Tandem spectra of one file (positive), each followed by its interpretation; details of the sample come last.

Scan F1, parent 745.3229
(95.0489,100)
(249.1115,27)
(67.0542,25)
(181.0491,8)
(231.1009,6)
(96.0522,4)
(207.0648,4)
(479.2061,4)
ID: Ion C42H49O12+, likely [M+H]+ of C42H48O12; structure open. Estimated probability 0.80. RT 6.0 min.
Annotated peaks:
- m/z 479.2061 C28H31O7+
- m/z 249.1115 C14H17O4+
- m/z 231.1009 C14H15O3+
- m/z 207.0648 C11H11O4+
- m/z 181.0491 C9H9O4+
- m/z 95.0489 C6H7O+
- m/z 67.0542 C5H7+
Chance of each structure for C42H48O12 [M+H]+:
- CC=CC=CC(O)=C1C(=O)C2(C)C(=O)C(C)(O)C1C(C(=O)C1=C(O)C3(C)C4C(=C(O)C=CC=CC)C(O)=C(C)C(=O)C4(C)OC3(O)C(C)C1=O)C2C=CC (in silico) (12%)
- CC=CC=CC(O)=C1C(=O)C2(C)C(=O)C(C)(O)C1C(C(=O)C1=C(O)C3(C)C(OC4(C)C(O)=C(C)C(=O)C(=C(O)C=CC=CC)C43)C(C)(O)C1=O)C2C=CC (in silico) (3%)
- something else (85%)

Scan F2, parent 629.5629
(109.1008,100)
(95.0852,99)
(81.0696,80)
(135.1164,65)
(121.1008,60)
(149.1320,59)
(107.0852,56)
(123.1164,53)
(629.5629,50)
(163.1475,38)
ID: Ranked ion formulas (unconfirmed): C45H73O+, score 0.85. The first would be C45H72O as [M+H]+. Assuming C45H73O+: fragment formulas: 163.1475 C12H19+, 149.1320 C11H17+, 135.1164 C10H15+, 123.1164 C9H15+, 121.1008 C9H13+, 109.1008 C8H13+, 107.0852 C8H11+, 95.0852 C7H11+, 81.0696 C6H9+. RT 6.0 min.

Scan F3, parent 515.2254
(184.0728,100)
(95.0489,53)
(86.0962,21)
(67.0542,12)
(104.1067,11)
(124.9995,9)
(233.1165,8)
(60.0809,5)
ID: Fragments with one fitting formula: 104.1067 C5H14NO+, 95.0489 C6H7O+, 86.0962 C5H12N+, 67.0542 C5H7+. RT 6.0 min.

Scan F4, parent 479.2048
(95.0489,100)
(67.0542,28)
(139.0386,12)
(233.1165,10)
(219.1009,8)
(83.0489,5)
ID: [M+H-H2O]+ of C28H32O8; a weak lead is bisorbibutenolide, CC=CC=CC(=O)C1C(C2(C)OC(=O)C(C)=C2O)C2C(=C(O)C=CC=CC)C(=O)C1(C)C(=O)C2(C)O or something close to it. Estimated probability 0.58. RT 6.0 min.
Annotated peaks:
- m/z 233.1165 C14H17O3+
- m/z 219.1009 C13H15O3+
- m/z 139.0386 C7H7O3+
- m/z 95.0489 C6H7O+
- m/z 83.0489 C5H7O+
- m/z 67.0542 C5H7+
Chance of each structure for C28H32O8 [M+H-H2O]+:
- bisorbibutenolide, CC=CC=CC(=O)C1C(C2(C)OC(=O)C(C)=C2O)C2C(=C(O)C=CC=CC)C(=O)C1(C)C(=O)C2(C)O (46%)
- something else (54%)

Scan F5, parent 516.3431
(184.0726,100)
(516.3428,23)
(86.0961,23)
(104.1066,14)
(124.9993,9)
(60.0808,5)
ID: Best ion formula, uncertain: C27H51NO6P+. Estimated probability 0.82. RT 6.0 min.
Annotated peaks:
- m/z 516.3428 C27H51NO6P+ precursor
- m/z 184.0726 C5H15NO4P+
- m/z 124.9993 C2H6O4P+
- m/z 104.1066 C5H14NO+
- m/z 86.0961 C5H12N+
- m/z 60.0808 C3H10N+
Chance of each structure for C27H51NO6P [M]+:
- CIML B, CC1CCCCCCCCCCCCCC=CC(OP(=O)(O)OCC[N+](C)(C)C)C=CC=C(O)O1 (18%)
- something else (82%)

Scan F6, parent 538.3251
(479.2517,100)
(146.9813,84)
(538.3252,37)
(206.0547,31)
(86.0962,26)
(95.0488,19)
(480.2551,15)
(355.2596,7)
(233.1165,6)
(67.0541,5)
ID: Best ion formula, uncertain: C27H50NNaO6P+. This ion alone may not settle the call. Estimated probability 0.81. RT 6.1 min.
Annotated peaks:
- m/z 538.3252 C27H50NNaO6P+ precursor
- m/z 479.2517 C24H41NaO6P+ (C3H9N lost)
- m/z 233.1165 C14H17O3+
- m/z 206.0547 C5H14NNaO4P+
- m/z 146.9813 C2H5NaO4P+
- m/z 95.0488 C6H7O+
- m/z 86.0962 C5H12N+
- m/z 67.0541 C5H7+

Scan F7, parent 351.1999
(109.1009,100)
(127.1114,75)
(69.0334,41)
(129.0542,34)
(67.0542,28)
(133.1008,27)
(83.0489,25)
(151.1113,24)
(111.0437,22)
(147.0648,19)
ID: Ion C16H31O8+, likely [M+H]+ of C16H30O8; structure open. Estimated probability 0.78. RT 6.1 min.
Annotated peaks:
- m/z 151.1113 C10H15O+
- m/z 147.0648 C6H11O4+
- m/z 133.1008 C10H13+
- m/z 129.0542 C6H9O3+
- m/z 127.1114 C8H15O+
- m/z 111.0437 C6H7O2+
- m/z 109.1009 C8H13+
- m/z 83.0489 C5H7O+
- m/z 69.0334 C4H5O+
- m/z 67.0542 C5H7+

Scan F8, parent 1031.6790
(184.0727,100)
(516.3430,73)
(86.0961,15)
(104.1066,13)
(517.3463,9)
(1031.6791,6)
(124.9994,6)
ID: The ion at 516.3430 would be the monomer if this is a proton-bound dimer. Fragments with one fitting formula: 104.1066 C5H14NO+, 86.0961 C5H12N+. RT 6.1 min.

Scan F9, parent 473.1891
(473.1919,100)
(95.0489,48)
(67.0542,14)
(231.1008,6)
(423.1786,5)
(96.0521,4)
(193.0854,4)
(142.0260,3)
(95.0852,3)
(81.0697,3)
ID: Fragments with one fitting formula: 95.0852 C7H11+, 95.0489 C6H7O+, 81.0697 C6H9+, 67.0542 C5H7+. Ranked ion formulas (unconfirmed): C24H29N2O8+, score 0.24. RT 6.1 min.

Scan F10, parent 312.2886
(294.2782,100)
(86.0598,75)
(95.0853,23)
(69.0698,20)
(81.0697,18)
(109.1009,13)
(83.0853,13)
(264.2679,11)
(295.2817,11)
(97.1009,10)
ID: A weak lead: SPB 19:2;O2, C19H37NO2, [M+H]+. Estimated probability 0.88. RT 6.1 min.
Annotated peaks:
- m/z 294.2782 C19H36NO+ (H2O lost)
- m/z 264.2679 C18H34N+ (CH4O2 lost)
- m/z 109.1009 C8H13+
- m/z 97.1009 C7H13+
- m/z 95.0853 C7H11+
- m/z 86.0598 C4H8NO+
- m/z 83.0853 C6H11+
- m/z 81.0697 C6H9+
- m/z 69.0698 C5H9+

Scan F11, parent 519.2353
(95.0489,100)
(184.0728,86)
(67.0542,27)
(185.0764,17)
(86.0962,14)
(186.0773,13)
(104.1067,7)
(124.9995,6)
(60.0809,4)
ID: Fragments with one fitting formula: 104.1067 C5H14NO+, 95.0489 C6H7O+, 86.0962 C5H12N+, 67.0542 C5H7+. RT 6.1 min.

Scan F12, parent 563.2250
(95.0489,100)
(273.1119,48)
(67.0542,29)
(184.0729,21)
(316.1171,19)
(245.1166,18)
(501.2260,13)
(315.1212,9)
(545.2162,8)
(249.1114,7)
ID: Fragments with one fitting formula: 95.0489 C6H7O+, 67.0542 C5H7+. RT 6.1 min.

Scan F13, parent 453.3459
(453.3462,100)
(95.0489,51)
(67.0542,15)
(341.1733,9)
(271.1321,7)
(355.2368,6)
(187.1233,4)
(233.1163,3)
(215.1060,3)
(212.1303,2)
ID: Best ion formula, uncertain: C29H45N2O2+. Estimated probability 0.63. RT 6.1 min.
Annotated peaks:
- m/z 453.3462 C29H45N2O2+ precursor
- m/z 355.2368 C22H31N2O2+ (C7H14 lost)
- m/z 215.1060 C14H15O2+
- m/z 187.1233 C12H15N2+
- m/z 95.0489 C6H7O+
- m/z 67.0542 C5H7+

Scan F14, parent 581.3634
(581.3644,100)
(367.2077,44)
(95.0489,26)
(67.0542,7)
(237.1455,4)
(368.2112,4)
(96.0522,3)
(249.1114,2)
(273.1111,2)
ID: Ion C30H54NaO9+, likely [M+Na]+ of C30H54O9; structure open. This ion alone may not settle the call. Estimated probability 0.78. RT 6.2 min.
Annotated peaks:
- m/z 581.3644 C30H54NaO9+ precursor
- m/z 367.2077 C18H32NaO6+
- m/z 273.1111 C16H17O4+
- m/z 249.1114 C14H17O4+
- m/z 237.1455 C12H22NaO3+
- m/z 95.0489 C6H7O+
- m/z 67.0542 C5H7+

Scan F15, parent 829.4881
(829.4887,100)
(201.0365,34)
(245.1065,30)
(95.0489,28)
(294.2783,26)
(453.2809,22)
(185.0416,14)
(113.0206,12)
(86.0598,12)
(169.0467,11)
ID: Ion C41H74NaO15+, likely [M+Na]+ of C41H74O15; structure open. Likely class: Prenol lipids. Estimated probability 0.88. RT 6.2 min.
Annotated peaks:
- m/z 829.4887 C41H74NaO15+ precursor
- m/z 453.2809 C23H42NaO7+
- m/z 201.0365 C6H10NaO6+
- m/z 185.0416 C6H10NaO5+
- m/z 169.0467 C6H10NaO4+
- m/z 113.0206 C3H6NaO3+
- m/z 95.0489 C6H7O+

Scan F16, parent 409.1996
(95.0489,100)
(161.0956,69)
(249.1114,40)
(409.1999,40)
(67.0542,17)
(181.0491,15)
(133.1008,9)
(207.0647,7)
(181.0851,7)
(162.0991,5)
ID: Best ion formula, uncertain: C25H29O5+. This scan alone may not settle the call. Estimated probability 0.88. RT 6.2 min.
Annotated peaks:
- m/z 409.1999 C25H29O5+ precursor
- m/z 249.1114 C14H17O4+ (C11H12O lost)
- m/z 207.0647 C11H11O4+
- m/z 181.0851 C10H13O3+
- m/z 181.0491 C9H9O4+
- m/z 161.0956 C11H13O+
- m/z 133.1008 C10H13+
- m/z 95.0489 C6H7O+
- m/z 67.0542 C5H7+

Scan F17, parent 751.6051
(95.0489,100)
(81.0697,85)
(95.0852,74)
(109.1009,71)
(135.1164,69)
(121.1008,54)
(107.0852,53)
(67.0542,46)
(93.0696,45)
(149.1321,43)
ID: Ranked ion formulas (unconfirmed): C45H83O8+, score 0.86. The first would be C45H82O8 as [M+H]+. Assuming C45H83O8+: fragments: 149.1321 C11H17+, 135.1164 C10H15+, 121.1008 C9H13+, 109.1009 C8H13+, 107.0852 C8H11+, 95.0852 C7H11+, 95.0489 C6H7O+, 93.0696 C7H9+, 81.0697 C6H9+, 67.0542 C5H7+. RT 6.2 min.

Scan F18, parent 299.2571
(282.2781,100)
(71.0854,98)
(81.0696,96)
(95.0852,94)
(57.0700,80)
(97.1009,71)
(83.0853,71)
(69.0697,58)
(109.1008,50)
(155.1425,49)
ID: Ion C18H35O3+, likely [M+H]+ of C18H34O3; structure open. Estimated probability 0.83. RT 6.2 min.
Annotated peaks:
- m/z 155.1425 C10H19O+ (C8H16O2 lost)
- m/z 109.1008 C8H13+ (C10H22O3 lost)
- m/z 97.1009 C7H13+
- m/z 95.0852 C7H11+
- m/z 83.0853 C6H11+
- m/z 81.0696 C6H9+
- m/z 71.0854 C5H11+
- m/z 69.0697 C5H9+
- m/z 57.0700 C4H9+
Chance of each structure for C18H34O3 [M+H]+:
- 9-Oxooctadecanoic acid, CCCCCCCCCC(=O)CCCCCCCC(=O)O (46%)
- 10-Oxooctadecanoic acid, CCCCCCCCC(=O)CCCCCCCCC(=O)O (5%)
- FA 18:1+1O, CCCCCCCCC1OC1CCCCCCCC(=O)O (4%)
- something else (45%)

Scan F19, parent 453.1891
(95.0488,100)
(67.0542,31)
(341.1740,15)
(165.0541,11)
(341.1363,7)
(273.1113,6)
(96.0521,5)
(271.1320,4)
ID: Ion C26H29O7+, likely [M+H]+ of C26H28O7; structure open. Estimated probability 0.84. RT 6.2 min.
Annotated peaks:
- m/z 341.1740 C21H25O4+ (C5H4O3 lost)
- m/z 341.1363 C20H21O5+ (C6H8O2 lost)
- m/z 273.1113 C16H17O4+ (C10H12O3 lost)
- m/z 271.1320 C17H19O3+ (C9H10O4 lost)
- m/z 165.0541 C9H9O3+
- m/z 95.0488 C6H7O+
- m/z 67.0542 C5H7+
Chance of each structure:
- CC=CC=CC(O)=C1C(=O)C2(C)C3C(C(=O)CCC=CC)=C(O)C4(C)C1C1OC4(O)C3OC12O as [M+H-H2O]+ (13%)
- CC=CC=CC(O)=C1C(=O)C2(C)C(=O)C(C)(O)C1C(C(=O)c1ccc(O)c(O)c1)C2C=CC as [M+H]+ (in silico) (12%)
- something else (75%)

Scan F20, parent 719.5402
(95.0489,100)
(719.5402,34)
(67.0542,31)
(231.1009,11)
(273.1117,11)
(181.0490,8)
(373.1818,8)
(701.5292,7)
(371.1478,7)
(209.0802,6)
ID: Fragments with one fitting formula: 95.0489 C6H7O+, 67.0542 C5H7+. Ranked ion formulas (unconfirmed): C41H76NaO8+, score 0.41. RT 6.2 min.

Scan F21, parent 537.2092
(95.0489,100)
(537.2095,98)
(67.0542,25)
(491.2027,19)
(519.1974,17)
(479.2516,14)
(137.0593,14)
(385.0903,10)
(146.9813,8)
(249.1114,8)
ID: Best ion formula, uncertain: C28H34NaO9+. This ion alone may not settle the call. Estimated probability 0.80. RT 6.2 min.
Annotated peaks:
- m/z 537.2095 C28H34NaO9+ precursor
- m/z 519.1974 C28H32NaO8+ (H2O lost)
- m/z 491.2027 C27H32NaO7+ (CH2O2 lost)
- m/z 385.0903 C20H17O8+ (C8H17NaO lost)
- m/z 249.1114 C14H17O4+
- m/z 137.0593 C8H9O2+
- m/z 95.0489 C6H7O+
- m/z 67.0542 C5H7+

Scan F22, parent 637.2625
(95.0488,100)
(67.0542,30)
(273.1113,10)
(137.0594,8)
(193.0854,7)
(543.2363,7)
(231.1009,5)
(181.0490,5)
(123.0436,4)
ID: Ranked ion formulas (unconfirmed): C35H41O11+, score 0.56. The first would be C35H40O11 as [M+H]+. Assuming C35H41O11+: assigned ions: 543.2363 C33H35O7+, 273.1113 C16H17O4+, 231.1009 C14H15O3+, 193.0854 C11H13O3+, 181.0490 C9H9O4+, 137.0594 C8H9O2+, 123.0436 C7H7O2+, 95.0488 C6H7O+, 67.0542 C5H7+. RT 6.2 min.

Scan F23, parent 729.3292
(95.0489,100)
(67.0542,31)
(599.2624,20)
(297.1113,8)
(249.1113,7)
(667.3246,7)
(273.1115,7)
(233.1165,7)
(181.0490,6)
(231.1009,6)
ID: Fragments with one fitting formula: 95.0489 C6H7O+, 67.0542 C5H7+. RT 6.2 min.

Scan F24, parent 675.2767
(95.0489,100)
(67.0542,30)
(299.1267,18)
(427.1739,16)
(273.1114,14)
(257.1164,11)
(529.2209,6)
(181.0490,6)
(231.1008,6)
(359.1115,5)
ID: Ion C38H43O11+, likely [M+H]+ of C38H42O11; structure open. Estimated probability 0.73. RT 6.3 min.
Annotated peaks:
- m/z 529.2209 C32H33O7+ (C6H10O4 lost)
- m/z 427.1739 C24H27O7+
- m/z 359.1115 C19H19O7+
- m/z 299.1267 C18H19O4+
- m/z 273.1114 C16H17O4+
- m/z 257.1164 C16H17O3+
- m/z 231.1008 C14H15O3+
- m/z 181.0490 C9H9O4+
- m/z 95.0489 C6H7O+
- m/z 67.0542 C5H7+

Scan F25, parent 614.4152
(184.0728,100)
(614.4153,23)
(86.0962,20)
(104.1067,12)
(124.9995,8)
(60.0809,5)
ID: Fragments with one fitting formula: 104.1067 C5H14NO+, 86.0962 C5H12N+. RT 6.3 min.

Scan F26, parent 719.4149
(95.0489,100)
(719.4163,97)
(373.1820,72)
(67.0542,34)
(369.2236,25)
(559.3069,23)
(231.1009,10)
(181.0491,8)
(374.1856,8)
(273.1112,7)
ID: Fragments with one fitting formula: 95.0489 C6H7O+, 67.0542 C5H7+. RT 6.3 min.

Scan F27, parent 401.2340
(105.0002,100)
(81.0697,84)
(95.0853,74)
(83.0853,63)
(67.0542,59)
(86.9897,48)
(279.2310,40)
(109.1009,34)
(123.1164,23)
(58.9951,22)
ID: Ranked ion formulas (unconfirmed): C21H37O5S+, score 0.89. The first would be C21H36O5S as [M+H]+. Assuming C21H37O5S+: peaks explained: 279.2310 C18H31O2+, 123.1164 C9H15+, 109.1009 C8H13+, 105.0002 C3H5O2S+, 95.0853 C7H11+, 86.9897 C3H3OS+, 83.0853 C6H11+, 81.0697 C6H9+, 67.0542 C5H7+, 58.9951 C2H3S+. RT 6.3 min.

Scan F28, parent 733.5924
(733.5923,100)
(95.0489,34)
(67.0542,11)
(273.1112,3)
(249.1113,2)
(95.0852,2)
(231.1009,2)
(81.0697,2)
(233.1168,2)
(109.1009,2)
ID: Fragments with one fitting formula: 109.1009 C8H13+, 95.0852 C7H11+, 95.0489 C6H7O+, 81.0697 C6H9+, 67.0542 C5H7+. RT 6.3 min.

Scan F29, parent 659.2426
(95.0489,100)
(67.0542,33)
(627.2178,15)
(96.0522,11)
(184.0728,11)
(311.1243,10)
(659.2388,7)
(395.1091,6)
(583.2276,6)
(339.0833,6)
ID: Mass differences fit CH4O to 627.2178. Fragments with one fitting formula: 95.0489 C6H7O+, 67.0542 C5H7+. Ranked ion formulas (unconfirmed): C35H40NaO11+, score 0.11. RT 6.3 min.

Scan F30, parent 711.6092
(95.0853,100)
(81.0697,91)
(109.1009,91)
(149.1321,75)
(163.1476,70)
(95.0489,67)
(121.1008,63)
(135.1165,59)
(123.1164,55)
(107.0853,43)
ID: Fragments with one fitting formula: 163.1476 C12H19+, 149.1321 C11H17+, 135.1165 C10H15+, 123.1164 C9H15+, 121.1008 C9H13+, 109.1009 C8H13+, 107.0853 C8H11+, 95.0853 C7H11+, 95.0489 C6H7O+, 81.0697 C6H9+. Ranked ion formulas (unconfirmed): C43H83O7+, score 0.45. RT 6.3 min.

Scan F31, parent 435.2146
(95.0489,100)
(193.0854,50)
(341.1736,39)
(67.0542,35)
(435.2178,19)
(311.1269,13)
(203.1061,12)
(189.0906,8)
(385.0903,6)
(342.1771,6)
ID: Best ion formula, uncertain: C27H31O5+. Estimated probability 0.58. RT 6.3 min.
Annotated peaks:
- m/z 435.2178 C27H31O5+ precursor
- m/z 341.1736 C21H25O4+ (C6H6O lost)
- m/z 311.1269 C19H19O4+ (C8H12O lost)
- m/z 203.1061 C13H15O2+
- m/z 193.0854 C11H13O3+
- m/z 189.0906 C12H13O2+
- m/z 95.0489 C6H7O+
- m/z 67.0542 C5H7+

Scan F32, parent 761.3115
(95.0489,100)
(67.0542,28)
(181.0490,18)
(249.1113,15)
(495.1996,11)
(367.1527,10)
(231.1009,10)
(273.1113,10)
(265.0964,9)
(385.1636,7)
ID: Fragments with one fitting formula: 95.0489 C6H7O+, 67.0542 C5H7+. RT 6.3 min.

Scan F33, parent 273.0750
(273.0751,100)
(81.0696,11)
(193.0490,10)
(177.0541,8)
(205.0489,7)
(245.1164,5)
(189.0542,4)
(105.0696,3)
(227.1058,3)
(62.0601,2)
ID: Ion C15H13O5+, likely [M+H]+ of C15H12O5; structure open. Estimated probability 0.92. RT 6.3 min.
Annotated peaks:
- m/z 273.0751 C15H13O5+ precursor
- m/z 205.0489 C11H9O4+ (C4H4O lost)
- m/z 193.0490 C10H9O4+ (C5H4O lost)
- m/z 189.0542 C11H9O3+ (C4H4O2 lost)
- m/z 177.0541 C10H9O3+ (C5H4O2 lost)
- m/z 105.0696 C8H9+ (C7H4O5 lost)

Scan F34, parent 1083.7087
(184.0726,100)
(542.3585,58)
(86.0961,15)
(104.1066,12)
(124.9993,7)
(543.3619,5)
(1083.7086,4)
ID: The ion at 542.3585 would be the monomer if this is a proton-bound dimer. Fragments with one fitting formula: 104.1066 C5H14NO+, 86.0961 C5H12N+. RT 6.3 min.

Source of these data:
Study organism: Alternaria
MS platform: Q Exactive
Method: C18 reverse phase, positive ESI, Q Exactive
Time: 3 weeks
Material: fungal culture extract
Extract: ethyl acetate
Title: Chemical and Genetic Fungal Diversity
